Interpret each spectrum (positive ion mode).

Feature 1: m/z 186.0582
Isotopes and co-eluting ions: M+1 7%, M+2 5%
- Major (> 25 %): 186.0580 [C8H12NO2S+ (precursor)]
- Moderate (5–25 %): 106.0651 [C7H8N+ (loss of CH4O2S)]
- Minor (≤ 5 %): 168.0471 [C8H10NOS+ (loss of H2O)],93.0574 [C6H7N+•],84.9596
What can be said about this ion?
Ion formula probably C8H12NO2S+. The call may need more than this one scan. Confidence 0.83. Elutes at 8.1 min. Energy setting: 30.

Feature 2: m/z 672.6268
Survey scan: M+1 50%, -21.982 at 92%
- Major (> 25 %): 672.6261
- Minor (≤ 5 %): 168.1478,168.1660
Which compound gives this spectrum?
The ion is C42H83NNaO3+. Another ion of the same compound would help confirm this. Elutes at 8.1 min. Energy setting: 30.

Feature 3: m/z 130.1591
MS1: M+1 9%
- Major (> 25 %): 130.1590 [C8H20N+ (precursor)],88.1121 [C5H14N+ (loss of C3H6)]
- Moderate (5–25 %): 74.0964 [C4H12N+ (loss of C4H8)]
What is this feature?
The ion is C8H20N+. Class: Organonitrogen compounds. Confidence 1.00. Elutes at 8.0 min. Energy setting: 30.

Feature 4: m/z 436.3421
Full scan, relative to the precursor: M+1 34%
- Major (> 25 %): 149.0234 [C8H5O3+]
- Moderate (5–25 %): 167.0340 [C8H7O4+],71.0857 [C5H11+]
- Minor (≤ 5 %): 113.1326
Identity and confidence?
C26H46NO4+; most likely C26H42O4 as [M+NH4]+. No structure assigned. Class: Benzene and substituted derivatives. Confidence 0.93. Elutes at 8.3 min. Energy setting: 30.
Candidates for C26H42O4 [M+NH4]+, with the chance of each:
Dinonyl phthalate, CCCCCCCCCOC(=O)c1ccccc1C(=O)OCCCCCCCCC (11%)
Octyl decyl phthalate, CCCCCCCCCCOC(=O)c1ccccc1C(=O)OCCCCCCCC (5%)
1-O-heptyl 2-O-undecyl benzene-1,2-dicarboxylate, CCCCCCCCCCCOC(=O)c1ccccc1C(=O)OCCCCCCC (4%)
bis(2-ethylheptyl) benzene-1,2-dicarboxylate, CCCCCC(CC)COC(=O)c1ccccc1C(=O)OCC(CC)CCCCC (3%)
other (77%)

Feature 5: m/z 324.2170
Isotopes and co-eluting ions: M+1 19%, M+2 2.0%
- Major (> 25 %): 149.0234 [C8H5O3+]
- Moderate (5–25 %): 205.0853,214.3615
- Minor (≤ 5 %): 214.3374
Annotation?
C18H30NO4+; most likely C18H26O4 as [M+NH4]+. No structure assigned. Class: Benzene and substituted derivatives. Confidence 0.98. Elutes at 8.3 min. Energy setting: 30.
Candidates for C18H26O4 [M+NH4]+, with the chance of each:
1-O-butyl 2-O-hexyl benzene-1,2-dicarboxylate, CCCCCCOC(=O)c1ccccc1C(=O)OCCCC (18%)
other (82%)

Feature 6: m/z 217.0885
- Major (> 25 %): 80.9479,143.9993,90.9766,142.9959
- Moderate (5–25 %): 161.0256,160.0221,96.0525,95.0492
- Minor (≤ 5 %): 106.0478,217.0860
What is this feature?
Losses from the precursor: C4H8 to 161.0256. Low-mass fragments fit 95.0492 C6H7O+. No confident formula. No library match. Elutes at 8.4 min. Energy setting: 30.

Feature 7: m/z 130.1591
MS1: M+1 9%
- Major (> 25 %): 130.1590 [C8H20N+ (precursor)],88.1121 [C5H14N+ (loss of C3H6)]
- Moderate (5–25 %): 74.0965 [C4H12N+ (loss of C4H8)]
What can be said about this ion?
The ion is C8H20N+. Confidence 1.00. Elutes at 8.4 min. Energy setting: 30.

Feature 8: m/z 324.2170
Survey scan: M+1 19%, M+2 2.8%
- Major (> 25 %): 149.0233 [C8H5O3+]
- Moderate (5–25 %): 205.0862,214.3444
What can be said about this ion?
C18H30NO4+; most likely C18H26O4 as [M+NH4]+. No structure assigned. Class: Benzene and substituted derivatives. Confidence 0.98. Elutes at 7.8 min. Energy setting: 30.
Candidates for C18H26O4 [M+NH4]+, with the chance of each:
1-O-butyl 2-O-hexyl benzene-1,2-dicarboxylate, CCCCCCOC(=O)c1ccccc1C(=O)OCCCC (18%)
other (82%)

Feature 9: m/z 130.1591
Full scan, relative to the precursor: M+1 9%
- Major (> 25 %): 130.1590 [C8H20N+ (precursor)],88.1121 [C5H14N+ (loss of C3H6)]
- Moderate (5–25 %): 74.0964 [C4H12N+ (loss of C4H8)]
Annotation?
The ion is C8H20N+. Confidence 1.00. Elutes at 8.3 min. Energy setting: 30.

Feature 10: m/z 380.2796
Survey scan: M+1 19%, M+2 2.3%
- Major (> 25 %): 102.1277 [C6H16N+]
- Moderate (5–25 %): 85.1012 [C6H13+]
What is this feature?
Ion formula probably C22H38NO4+. Confidence 0.74. Elutes at 8.0 min. Energy setting: 30.

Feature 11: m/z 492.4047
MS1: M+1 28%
- Major (> 25 %): 102.1278 [C6H16N+]
- Moderate (5–25 %): 85.1011 [C6H13+]
- Minor (≤ 5 %): 219.2652
Annotation?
Ion formula probably C30H54NO4+. Confidence 0.70. Elutes at 8.0 min. Energy setting: 30.

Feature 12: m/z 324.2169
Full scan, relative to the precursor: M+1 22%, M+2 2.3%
- Major (> 25 %): 149.0234 [C8H5O3+]
- Moderate (5–25 %): 205.0855,214.3534
Annotation?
C18H30NO4+; most likely C18H26O4 as [M+NH4]+. No structure assigned. Class: Benzene and substituted derivatives. Confidence 0.98. Elutes at 8.4 min. Energy setting: 30.
Candidates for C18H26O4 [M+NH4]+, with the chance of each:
1-O-butyl 2-O-hexyl benzene-1,2-dicarboxylate, CCCCCCOC(=O)c1ccccc1C(=O)OCCCC (18%)
other (82%)

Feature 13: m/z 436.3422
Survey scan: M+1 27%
- Major (> 25 %): 149.0232 [C8H5O3+]
- Moderate (5–25 %): 167.0339 [C8H7O4+],71.0856 [C5H11+],220.4488
Annotation?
C26H46NO4+; most likely C26H42O4 as [M+NH4]+. No structure assigned. Class: Benzene and substituted derivatives. Confidence 0.93. Elutes at 7.9 min. Energy setting: 30.
Candidates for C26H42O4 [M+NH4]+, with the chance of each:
Dinonyl phthalate, CCCCCCCCCOC(=O)c1ccccc1C(=O)OCCCCCCCCC (11%)
Octyl decyl phthalate, CCCCCCCCCCOC(=O)c1ccccc1C(=O)OCCCCCCCC (5%)
1-O-heptyl 2-O-undecyl benzene-1,2-dicarboxylate, CCCCCCCCCCCOC(=O)c1ccccc1C(=O)OCCCCCCC (4%)
bis(2-ethylheptyl) benzene-1,2-dicarboxylate, CCCCCC(CC)COC(=O)c1ccccc1C(=O)OCC(CC)CCCCC (3%)
other (77%)

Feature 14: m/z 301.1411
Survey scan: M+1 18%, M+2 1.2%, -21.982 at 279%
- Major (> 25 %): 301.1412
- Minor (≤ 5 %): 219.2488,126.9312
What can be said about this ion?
Ion formula probably C16H22NaO4+. This scan alone may not settle the call. Elutes at 8.1 min. Energy setting: 30.

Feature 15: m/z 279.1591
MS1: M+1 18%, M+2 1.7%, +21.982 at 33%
- Major (> 25 %): 149.0233 [C8H5O3+]
Annotation?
Tentatively Dibutyl phthalate, CCCCOC(=O)c1ccccc1C(=O)OCCCC or a related isomer (C16H22O4, [M+H]+). Class: Benzene and substituted derivatives. Confidence 0.57. Elutes at 8.5 min. Energy setting: 30.
Candidates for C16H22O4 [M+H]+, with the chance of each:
Dibutyl phthalate, CCCCOC(=O)c1ccccc1C(=O)OCCCC (44%)
Diisobutyl phthalate, CC(C)COC(=O)c1ccccc1C(=O)OCC(C)C (5%)
Octyl hydrogen phthalate, CCCCCCCCOC(=O)c1ccccc1C(=O)O (5%)
other (46%)

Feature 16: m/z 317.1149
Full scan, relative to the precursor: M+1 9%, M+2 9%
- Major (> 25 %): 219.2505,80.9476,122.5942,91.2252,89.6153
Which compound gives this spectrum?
The ion is C16H22KO4+. Another ion of the same compound would help confirm this. Much of the strong signal is not assigned to this ion. Elutes at 8.5 min. Energy setting: 30.

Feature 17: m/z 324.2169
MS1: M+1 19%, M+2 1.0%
- Major (> 25 %): 149.0234 [C8H5O3+]
- Moderate (5–25 %): 205.0852,214.3442
Identity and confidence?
C18H30NO4+; most likely C18H26O4 as [M+NH4]+. No structure assigned. Class: Benzene and substituted derivatives. Confidence 0.98. Elutes at 8.1 min. Energy setting: 30.
Candidates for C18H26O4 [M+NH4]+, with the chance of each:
1-O-butyl 2-O-hexyl benzene-1,2-dicarboxylate, CCCCCCOC(=O)c1ccccc1C(=O)OCCCC (18%)
other (82%)

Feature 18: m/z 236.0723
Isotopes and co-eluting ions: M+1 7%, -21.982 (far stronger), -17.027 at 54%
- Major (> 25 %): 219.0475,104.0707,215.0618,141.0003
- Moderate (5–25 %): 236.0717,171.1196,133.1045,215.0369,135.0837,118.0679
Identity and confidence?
Low-mass fragments fit 104.0707 C4H10NO2+. No confident formula. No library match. Elutes at 8.1 min. Energy setting: 30.

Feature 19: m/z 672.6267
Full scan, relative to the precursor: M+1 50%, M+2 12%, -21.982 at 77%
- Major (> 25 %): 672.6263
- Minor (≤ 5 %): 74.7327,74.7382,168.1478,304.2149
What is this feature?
The ion is C42H83NNaO3+. Another ion of the same compound would help confirm this. Elutes at 8.1 min. Energy setting: 30.

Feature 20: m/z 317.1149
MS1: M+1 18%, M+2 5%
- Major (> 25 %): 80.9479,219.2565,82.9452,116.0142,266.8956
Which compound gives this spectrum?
Ion formula probably C16H22KO4+. Another ion of the same compound would help confirm this. Much of the strong signal is not assigned to this ion. Elutes at 8.3 min. Energy setting: 30.

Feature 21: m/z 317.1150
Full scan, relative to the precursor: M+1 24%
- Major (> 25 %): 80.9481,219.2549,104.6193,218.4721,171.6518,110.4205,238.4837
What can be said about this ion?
The ion is C16H22KO4+. Another ion of the same compound would help confirm this. Much of the strong signal is not assigned to this ion. Elutes at 8.1 min. Energy setting: 30.

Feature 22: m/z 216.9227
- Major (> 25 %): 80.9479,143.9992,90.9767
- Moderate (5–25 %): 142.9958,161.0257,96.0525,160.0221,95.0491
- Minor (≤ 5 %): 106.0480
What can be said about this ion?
Probably not a sample metabolite as such: salt cluster ion, C2O2ClF3Na3+. Confidence 0.97. Elutes at 8.6 min. Energy setting: 30.

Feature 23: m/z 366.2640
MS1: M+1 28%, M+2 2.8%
- Major (> 25 %): 88.1121 [C5H14N+]
- Minor (≤ 5 %): 71.0857 [C5H11+]
What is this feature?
Ion formula probably C21H36NO4+. Confidence 0.74. Elutes at 8.4 min. Energy setting: 30.

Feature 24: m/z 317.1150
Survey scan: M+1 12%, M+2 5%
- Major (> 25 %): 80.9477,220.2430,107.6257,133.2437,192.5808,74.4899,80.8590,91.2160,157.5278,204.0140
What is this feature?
The ion is C16H22KO4+. Another ion of the same compound would help confirm this. Much of the strong signal is not assigned to this ion. Elutes at 8.0 min. Energy setting: 30.

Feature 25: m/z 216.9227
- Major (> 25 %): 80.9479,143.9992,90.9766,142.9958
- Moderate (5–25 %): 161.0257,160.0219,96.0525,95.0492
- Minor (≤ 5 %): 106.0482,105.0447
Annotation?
Probably not a sample metabolite as such: salt cluster ion, C2O2ClF3Na3+. Confidence 0.97. The spectrum may be mixed. Elutes at 8.2 min. Energy setting: 30.

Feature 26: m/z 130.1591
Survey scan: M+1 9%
- Major (> 25 %): 130.1591 [C8H20N+ (precursor)],88.1121 [C5H14N+ (loss of C3H6)]
- Moderate (5–25 %): 74.0964 [C4H12N+ (loss of C4H8)]
What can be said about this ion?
The ion is C8H20N+. Class: Organonitrogen compounds. Confidence 1.00. Elutes at 8.4 min. Energy setting: 30.

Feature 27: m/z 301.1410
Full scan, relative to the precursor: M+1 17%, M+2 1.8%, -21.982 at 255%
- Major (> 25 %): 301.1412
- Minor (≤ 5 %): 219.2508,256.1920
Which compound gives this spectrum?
Ion formula probably C16H22NaO4+. This scan alone may not settle the call. Elutes at 7.9 min. Energy setting: 30.

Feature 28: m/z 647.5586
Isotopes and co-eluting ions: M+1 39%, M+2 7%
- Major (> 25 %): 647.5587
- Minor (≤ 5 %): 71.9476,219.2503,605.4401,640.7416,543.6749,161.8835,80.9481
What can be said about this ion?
Reads as inorganic or metal-containing ion. Confidence 0.65. Elutes at 8.0 min. Energy setting: 30.

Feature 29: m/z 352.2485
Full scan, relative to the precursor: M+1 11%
- Major (> 25 %): 74.0964 [C4H12N+]
- Moderate (5–25 %): 80.9478,352.2452 [C20H34NO4+ (precursor)]
- Minor (≤ 5 %): 219.2455,219.2667,149.0242
What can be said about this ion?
Ion formula probably C20H34NO4+. This scan alone may not settle the call. Confidence 0.90. Elutes at 8.2 min. Energy setting: 30.

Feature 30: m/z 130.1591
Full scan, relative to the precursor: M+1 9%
- Major (> 25 %): 130.1590 [C8H20N+ (precursor)],88.1121 [C5H14N+ (loss of C3H6)]
- Moderate (5–25 %): 74.0965 [C4H12N+ (loss of C4H8)]
What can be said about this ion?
The ion is C8H20N+. Class: Organonitrogen compounds. Confidence 1.00. Elutes at 8.5 min. Energy setting: 30.

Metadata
Sample origin: Homo sapiens
Mass spectrometer: Thermo Q Exactive HF hybrid Orbitrap
Sample metadata: treatment: fatty acid supplementation; genotype: HADHA mutant; material: iPSC-derived cardiomyocytes; method: reversed phase C18, positive mode; mass range: lowmz; time: 6 days
Title: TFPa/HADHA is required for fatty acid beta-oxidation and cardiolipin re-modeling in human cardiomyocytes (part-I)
